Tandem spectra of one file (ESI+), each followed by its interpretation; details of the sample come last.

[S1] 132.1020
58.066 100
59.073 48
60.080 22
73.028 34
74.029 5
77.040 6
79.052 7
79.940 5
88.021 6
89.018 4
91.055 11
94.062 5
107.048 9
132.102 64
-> The ion is C6H14NO2+. This scan alone may not settle the call. Retention time: 0.6 min.
Possible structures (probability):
  (2-hydroxy-3-oxopropyl)-trimethylazanium, C[N+](C)(C)CC(O)C=O as [M]+ (0.16)
  Beta-alanine betaine, C[N+](C)(C)CCC(=O)[O-] as [M+H]+ (0.07)
  none of these (0.77)
Assigned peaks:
  58.066 C3H8N+
  60.080 C3H10N+
  73.028 C3H5O2+
  132.102 C6H14NO2+ (precursor)

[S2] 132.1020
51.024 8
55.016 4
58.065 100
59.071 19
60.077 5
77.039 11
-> The ion is C6H14NO2+. This scan alone may not settle the call. Retention time: 0.7 min.
Possible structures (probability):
  Alanine betaine, CC(C(=O)[O-])[N+](C)(C)C as [M+H]+ (0.26)
  (2-methoxy-2-oxoethyl)-trimethylazanium, COC(=O)C[N+](C)(C)C as [M]+ (0.05)
  Beta-alanine betaine, C[N+](C)(C)CCC(=O)[O-] as [M+H]+ (0.04)
  (3-hydroxy-2-oxopropyl)-trimethylazanium, C[N+](C)(C)CC(=O)CO as [M]+ (0.03)
  none of these (0.62)
Assigned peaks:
  51.024 C4H3+
  55.016 C3H3O+
  58.065 C3H8N+

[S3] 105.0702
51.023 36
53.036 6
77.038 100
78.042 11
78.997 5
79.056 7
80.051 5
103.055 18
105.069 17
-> The ion is C8H9+. This scan alone may not settle the call. Retention time: 0.8 min.
Assigned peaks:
  51.023 C4H3+
  77.038 C6H5+
  105.069 C8H9+ (precursor)

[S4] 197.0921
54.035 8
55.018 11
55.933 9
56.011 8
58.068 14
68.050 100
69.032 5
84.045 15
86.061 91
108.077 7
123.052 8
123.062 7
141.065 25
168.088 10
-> C9H13N2O3+; most likely C9H12N2O3 as [M+H]+. No structure assigned. Retention time: 0.7 min.
Possible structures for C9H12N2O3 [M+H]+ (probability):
  C=CCN1C(=O)N2CCCC2(O)C1=O (0.04)
  C=CCN1C(=O)C2CC(O)CN2C1=O (in silico) (0.03)
  C=CC1NC(=O)C2CC(O)CN2C1=O (in silico) (0.03)
  O=C1C2CC(O)CN2C(=O)N1C1CC1 (in silico) (0.03)
  none of these (0.87)
Assigned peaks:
  54.035 C3H4N+
  55.018 C3H3O+
  68.050 C4H6N+
  69.032 C4H5O+
  84.045 C4H6NO+
  86.061 C4H8NO+
  141.065 C6H9N2O2+

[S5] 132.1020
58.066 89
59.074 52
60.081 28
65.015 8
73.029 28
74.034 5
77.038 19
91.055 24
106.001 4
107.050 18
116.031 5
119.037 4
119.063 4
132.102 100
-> The ion is C6H14NO2+. This scan alone may not settle the call. Retention time: 0.7 min.
Possible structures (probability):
  (2-hydroxy-3-oxopropyl)-trimethylazanium, C[N+](C)(C)CC(O)C=O as [M]+ (0.17)
  Beta-alanine betaine, C[N+](C)(C)CCC(=O)[O-] as [M+H]+ (0.13)
  none of these (0.70)
Assigned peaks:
  58.066 C3H8N+
  60.081 C3H10N+
  73.029 C3H5O2+
  132.102 C6H14NO2+ (precursor)

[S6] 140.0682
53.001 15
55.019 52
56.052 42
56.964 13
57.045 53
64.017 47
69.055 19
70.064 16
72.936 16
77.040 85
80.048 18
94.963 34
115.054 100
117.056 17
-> Best ion formula, uncertain: C5H11NNaO2+. This scan alone may not settle the call. Some main peaks are unassigned, so the spectrum may be mixed. Retention time: 0.9 min.

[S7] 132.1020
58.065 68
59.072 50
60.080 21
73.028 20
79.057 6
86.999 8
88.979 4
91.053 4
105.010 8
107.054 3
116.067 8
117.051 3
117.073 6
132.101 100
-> Likely Beta-alanine betaine, C[N+](C)(C)CCC(=O)[O-] or a close isomer (C6H13NO2, [M+H]+). This scan alone may not settle the call. Retention time: 0.5 min.
Possible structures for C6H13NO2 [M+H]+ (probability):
  Beta-alanine betaine, C[N+](C)(C)CCC(=O)[O-] (0.72)
  none of these (0.28)
Assigned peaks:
  58.065 C3H8N+ dimethyliminium
  60.080 C3H10N+ protonated trimethylamine
  73.028 C3H5O2+
  132.101 C6H14NO2+ (precursor)

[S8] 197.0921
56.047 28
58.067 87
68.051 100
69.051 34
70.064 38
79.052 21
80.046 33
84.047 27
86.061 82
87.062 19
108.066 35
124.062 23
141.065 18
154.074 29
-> The ion is C9H13N2O3+. This scan alone may not settle the call. Retention time: 0.8 min.

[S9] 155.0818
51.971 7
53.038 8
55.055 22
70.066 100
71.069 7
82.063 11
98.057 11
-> [M+H]+ of C7H10N2O2; a weak lead is Cyclo-prolylglycine, O=C1NCC(=O)N2CCCC12 or something close to it. Likely class: Carboxylic acids and derivatives. Retention time: 0.5 min.
Possible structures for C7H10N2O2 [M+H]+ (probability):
  Cyclo-prolylglycine, O=C1NCC(=O)N2CCCC12 (0.66)
  3-propylidenepiperazine-2,5-dione, CCC=C1NC(=O)CNC1=O (0.12)
  none of these (0.22)
Assigned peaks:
  53.038 C4H5+
  55.055 C4H7+
  70.066 C4H8N+

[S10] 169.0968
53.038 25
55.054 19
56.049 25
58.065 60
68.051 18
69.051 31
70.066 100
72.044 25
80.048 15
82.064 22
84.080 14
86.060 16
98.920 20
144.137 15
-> C8H13N2O2+; most likely C8H12N2O2 as [M+H]+. No structure assigned. Retention time: 0.7 min.
Assigned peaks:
  53.038 C4H5+
  55.054 C4H7+
  56.049 C3H6N+
  58.065 C3H8N+
  70.066 C4H8N+
  72.044 C3H6NO+
  80.048 C5H6N+
  82.064 C5H8N+
  84.080 C5H10N+
  86.060 C4H8NO+

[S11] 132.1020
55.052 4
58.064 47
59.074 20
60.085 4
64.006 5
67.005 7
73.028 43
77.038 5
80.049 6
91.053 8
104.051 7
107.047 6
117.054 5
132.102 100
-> C6H14NO2+; most likely C6H13NO2 as [M+H]+. No structure assigned. Retention time: 0.8 min.
Possible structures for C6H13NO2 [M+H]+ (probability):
  Beta-alanine betaine, C[N+](C)(C)CCC(=O)[O-] (0.52)
  none of these (0.48)
Assigned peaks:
  58.064 C3H8N+
  73.028 C3H5O2+
  80.049 C5H6N+
  132.102 C6H14NO2+ (precursor)

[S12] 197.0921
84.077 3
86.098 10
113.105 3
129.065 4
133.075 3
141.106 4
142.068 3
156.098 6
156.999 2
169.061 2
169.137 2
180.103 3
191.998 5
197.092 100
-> Best ion formula, uncertain: C9H13N2O3+. This scan alone may not settle the call. Retention time: 0.8 min.

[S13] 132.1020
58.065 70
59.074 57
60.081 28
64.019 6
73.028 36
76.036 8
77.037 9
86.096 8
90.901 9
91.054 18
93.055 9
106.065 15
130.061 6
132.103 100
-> C6H14NO2+; most likely C6H13NO2 as [M+H]+. No structure assigned. Retention time: 0.5 min.
Possible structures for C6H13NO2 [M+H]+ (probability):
  Beta-alanine betaine, C[N+](C)(C)CCC(=O)[O-] (0.53)
  none of these (0.47)
Assigned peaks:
  58.065 C3H8N+
  60.081 C3H10N+
  73.028 C3H5O2+
  86.096 C5H12N+
  132.103 C6H14NO2+ (precursor)

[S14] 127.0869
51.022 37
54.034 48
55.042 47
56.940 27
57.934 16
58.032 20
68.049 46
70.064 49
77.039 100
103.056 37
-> C6H11N2O+; most likely C6H10N2O as [M+H]+. No structure assigned. Retention time: 0.5 min.
Assigned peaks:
  51.022 C4H3+
  54.034 C3H4N+
  68.049 C4H6N+
  70.064 C4H8N+

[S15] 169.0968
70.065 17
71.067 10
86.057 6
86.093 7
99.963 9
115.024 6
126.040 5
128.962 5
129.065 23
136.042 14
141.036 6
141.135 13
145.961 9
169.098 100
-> Best ion formula, uncertain: C8H13N2O2+. Retention time: 0.7 min.

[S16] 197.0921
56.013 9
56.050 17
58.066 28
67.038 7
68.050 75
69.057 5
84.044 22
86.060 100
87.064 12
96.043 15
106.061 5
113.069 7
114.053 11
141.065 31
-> C9H13N2O3+; most likely C9H12N2O3 as [M+H]+. No structure assigned. Retention time: 0.6 min.
Possible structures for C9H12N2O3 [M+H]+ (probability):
  C=CCN1C(=O)N2CCCC2(O)C1=O (0.04)
  C=CCN1C(=O)C2CC(O)CN2C1=O (in silico) (0.03)
  C=CC1NC(=O)C2CC(O)CN2C1=O (in silico) (0.03)
  O=C1C2CC(O)CN2C(=O)N1C1CC1 (in silico) (0.03)
  none of these (0.87)
Assigned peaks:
  56.013 C2H2NO+
  56.050 C3H6N+
  58.066 C3H8N+
  68.050 C4H6N+
  84.044 C4H6NO+
  86.060 C4H8NO+
  96.043 C5H6NO+
  114.053 C5H8NO2+
  141.065 C6H9N2O2+

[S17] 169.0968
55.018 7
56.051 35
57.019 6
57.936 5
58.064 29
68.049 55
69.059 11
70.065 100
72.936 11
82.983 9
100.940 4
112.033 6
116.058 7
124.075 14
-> C8H13N2O2+; most likely C8H12N2O2 as [M+H]+. No structure assigned. Retention time: 0.5 min.
Possible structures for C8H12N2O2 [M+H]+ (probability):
  Cyclo(-Ala-Pro), CC1N=C(O)C2CCCN2C1=O (0.09)
  3-amino-1-prop-2-ynoxypiperidin-2-one, C#CCON1CCCC(N)C1=O (0.06)
  none of these (0.85)
Assigned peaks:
  55.018 C3H3O+
  58.064 C3H8N+
  68.049 C4H6N+
  70.065 C4H8N+
  124.075 C7H10NO+

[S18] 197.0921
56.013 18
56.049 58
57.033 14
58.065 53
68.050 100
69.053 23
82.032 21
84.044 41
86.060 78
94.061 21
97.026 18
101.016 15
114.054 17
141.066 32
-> C9H13N2O3+; most likely C9H12N2O3 as [M+H]+. No structure assigned. Retention time: 0.7 min.
Possible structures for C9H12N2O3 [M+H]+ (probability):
  C=CCN1C(=O)N2CCCC2(O)C1=O (0.04)
  C=CCN1C(=O)C2CC(O)CN2C1=O (in silico) (0.03)
  C=CC1NC(=O)C2CC(O)CN2C1=O (in silico) (0.03)
  O=C1C2CC(O)CN2C(=O)N1C1CC1 (in silico) (0.03)
  none of these (0.87)
Assigned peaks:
  56.013 C2H2NO+
  56.049 C3H6N+
  57.033 C3H5O+
  58.065 C3H8N+
  68.050 C4H6N+
  84.044 C4H6NO+
  86.060 C4H8NO+
  114.054 C5H8NO2+
  141.066 C6H9N2O2+

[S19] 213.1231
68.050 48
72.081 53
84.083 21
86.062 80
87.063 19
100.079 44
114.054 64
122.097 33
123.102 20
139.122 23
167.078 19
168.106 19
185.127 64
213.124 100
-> Best ion formula, uncertain: C10H17N2O3+. This scan alone may not settle the call. Retention time: 0.7 min.

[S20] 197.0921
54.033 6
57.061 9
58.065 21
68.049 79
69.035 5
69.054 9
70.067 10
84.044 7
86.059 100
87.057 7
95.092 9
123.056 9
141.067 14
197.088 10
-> C9H13N2O3+; most likely C9H12N2O3 as [M+H]+. No structure assigned. Retention time: 0.7 min.
Possible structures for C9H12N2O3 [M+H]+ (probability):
  C=CCN1C(=O)N2CCCC2(O)C1=O (0.04)
  C=CCN1C(=O)C2CC(O)CN2C1=O (in silico) (0.03)
  C=CC1NC(=O)C2CC(O)CN2C1=O (in silico) (0.03)
  O=C1C2CC(O)CN2C(=O)N1C1CC1 (in silico) (0.03)
  none of these (0.87)
Assigned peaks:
  54.033 C3H4N+
  58.065 C3H8N+
  68.049 C4H6N+
  69.035 C4H5O+
  84.044 C4H6NO+
  86.059 C4H8NO+
  123.056 C6H7N2O+
  141.067 C6H9N2O2+

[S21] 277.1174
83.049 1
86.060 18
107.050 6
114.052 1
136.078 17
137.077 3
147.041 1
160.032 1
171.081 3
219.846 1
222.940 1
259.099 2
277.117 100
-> [M+H]+ of C14H16N2O4; a weak lead is cyclo(3-Hydroxy-Pro-Tyr), O=C1NC(Cc2ccc(O)cc2)C(=O)N2CC(O)CC12 or something close to it. Likely class: Carboxylic acids and derivatives. This scan alone may not settle the call. Retention time: 0.8 min.
Possible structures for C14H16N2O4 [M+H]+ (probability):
  cyclo(3-Hydroxy-Pro-Tyr), O=C1NC(Cc2ccc(O)cc2)C(=O)N2CC(O)CC12 (0.50)
  none of these (0.50)
Assigned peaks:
  83.049 C5H7O+
  86.060 C4H8NO+
  107.050 C7H7O+
  171.081 C12H11O+
  277.117 C14H17N2O4+ (precursor)

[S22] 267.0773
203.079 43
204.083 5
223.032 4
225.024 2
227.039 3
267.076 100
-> Best ion formula, uncertain: C10H16N2NaO3S+. This scan alone may not settle the call. Retention time: 0.5 min.
Possible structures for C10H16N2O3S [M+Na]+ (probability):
  Cyclo(L-Pro-OMet), C[S+]([O-])CCC1NC(=O)C2CCCN2C1=O (0.26)
  none of these (0.74)
Assigned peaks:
  203.079 C9H12N2NaO2+
  267.076 C10H16N2NaO3S+ (precursor)

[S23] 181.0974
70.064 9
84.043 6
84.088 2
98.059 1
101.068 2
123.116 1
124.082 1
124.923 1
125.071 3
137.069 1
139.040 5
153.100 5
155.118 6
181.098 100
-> Best ion formula, uncertain: C9H13N2O2+. Retention time: 0.5 min.

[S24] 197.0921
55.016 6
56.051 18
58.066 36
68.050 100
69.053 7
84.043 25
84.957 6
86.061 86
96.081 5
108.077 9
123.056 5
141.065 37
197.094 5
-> C9H13N2O3+; most likely C9H12N2O3 as [M+H]+. No structure assigned. Retention time: 0.8 min.
Possible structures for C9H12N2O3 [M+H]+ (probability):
  C=CCN1C(=O)N2CCCC2(O)C1=O (0.04)
  C=CCN1C(=O)C2CC(O)CN2C1=O (in silico) (0.03)
  C=CC1NC(=O)C2CC(O)CN2C1=O (in silico) (0.03)
  O=C1C2CC(O)CN2C(=O)N1C1CC1 (in silico) (0.03)
  none of these (0.87)
Assigned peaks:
  56.051 C3H6N+
  58.066 C3H8N+
  68.050 C4H6N+
  84.043 C4H6NO+
  86.061 C4H8NO+
  96.081 C6H10N+
  123.056 C6H7N2O+
  141.065 C6H9N2O2+

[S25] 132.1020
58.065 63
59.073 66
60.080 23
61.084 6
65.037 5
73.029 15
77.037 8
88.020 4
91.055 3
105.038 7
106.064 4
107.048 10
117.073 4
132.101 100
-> Likely Beta-alanine betaine, C[N+](C)(C)CCC(=O)[O-] or a close isomer (C6H13NO2, [M+H]+). Likely class: Organonitrogen compounds. This scan alone may not settle the call. Retention time: 0.8 min.
Possible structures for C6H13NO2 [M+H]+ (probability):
  Beta-alanine betaine, C[N+](C)(C)CCC(=O)[O-] (0.72)
  none of these (0.28)
Assigned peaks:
  58.065 C3H8N+ dimethyliminium
  60.080 C3H10N+ protonated trimethylamine
  65.037 C5H5+
  73.029 C3H5O2+
  132.101 C6H14NO2+ (precursor)

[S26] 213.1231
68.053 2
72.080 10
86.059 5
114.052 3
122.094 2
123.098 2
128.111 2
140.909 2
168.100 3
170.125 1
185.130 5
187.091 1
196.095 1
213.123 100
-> C10H17N2O3+; most likely C10H16N2O3 as [M+H]+. No structure assigned. Likely class: Carboxylic acids and derivatives. Retention time: 0.7 min.
Possible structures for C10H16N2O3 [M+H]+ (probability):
  2-[(2-amino-3-methylbutanoyl)amino]pent-4-ynoic acid, C#CCC(NC(=O)C(N)C(C)C)C(=O)O (0.14)
  CC(C)C1NC(=O)C2CC(O)CN2C1=O (0.12)
  staphyloamide B, CC(C)C1NC(=O)C2(O)CCCN2C1=O (0.05)
  none of these (0.69)
Assigned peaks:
  72.080 C4H10N+
  86.059 C4H8NO+
  168.100 C9H14NO2+
  185.130 C9H17N2O2+
  196.095 C10H14NO3+
  213.123 C10H17N2O3+ (precursor)

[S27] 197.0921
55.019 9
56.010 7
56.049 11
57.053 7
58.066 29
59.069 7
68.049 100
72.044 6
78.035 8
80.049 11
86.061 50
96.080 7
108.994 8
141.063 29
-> C9H13N2O3+; most likely C9H12N2O3 as [M+H]+. No structure assigned. Retention time: 0.8 min.
Possible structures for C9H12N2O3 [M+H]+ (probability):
  C=CCN1C(=O)N2CCCC2(O)C1=O (0.04)
  C=CCN1C(=O)C2CC(O)CN2C1=O (in silico) (0.03)
  C=CC1NC(=O)C2CC(O)CN2C1=O (in silico) (0.03)
  O=C1C2CC(O)CN2C(=O)N1C1CC1 (in silico) (0.03)
  none of these (0.87)
Assigned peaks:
  55.019 C3H3O+
  56.049 C3H6N+
  58.066 C3H8N+
  68.049 C4H6N+
  72.044 C3H6NO+
  78.035 C5H4N+
  80.049 C5H6N+
  86.061 C4H8NO+
  96.080 C6H10N+

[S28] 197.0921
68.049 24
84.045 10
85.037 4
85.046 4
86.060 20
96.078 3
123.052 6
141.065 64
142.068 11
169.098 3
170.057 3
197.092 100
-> C9H13N2O3+; most likely C9H12N2O3 as [M+H]+. No structure assigned. This scan alone may not settle the call. Retention time: 0.8 min.
Assigned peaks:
  68.049 C4H6N+
  84.045 C4H6NO+
  86.060 C4H8NO+
  141.065 C6H9N2O2+
  197.092 C9H13N2O3+ (precursor)

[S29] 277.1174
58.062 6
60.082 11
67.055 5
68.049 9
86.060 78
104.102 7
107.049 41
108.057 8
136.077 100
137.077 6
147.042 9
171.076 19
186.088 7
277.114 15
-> The ion is C14H17N2O4+. Likely class: Carboxylic acids and derivatives. Retention time: 0.8 min.
Assigned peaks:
  60.082 C3H10N+
  67.055 C5H7+
  68.049 C4H6N+
  86.060 C4H8NO+
  107.049 C7H7O+
  147.042 C9H7O2+
  171.076 C7H11N2O3+
  277.114 C14H17N2O4+ (precursor)

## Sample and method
Source: Antarctic bacteria
Acquired on: Agilent QTOF
Study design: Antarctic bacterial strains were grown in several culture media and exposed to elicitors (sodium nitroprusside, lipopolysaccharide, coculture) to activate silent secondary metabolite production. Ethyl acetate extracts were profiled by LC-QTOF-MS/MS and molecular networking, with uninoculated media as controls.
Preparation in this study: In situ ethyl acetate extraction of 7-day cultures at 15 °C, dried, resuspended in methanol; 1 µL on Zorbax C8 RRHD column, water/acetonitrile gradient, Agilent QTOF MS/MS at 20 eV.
Run details: medium: CGA; treatment: untreated control
Data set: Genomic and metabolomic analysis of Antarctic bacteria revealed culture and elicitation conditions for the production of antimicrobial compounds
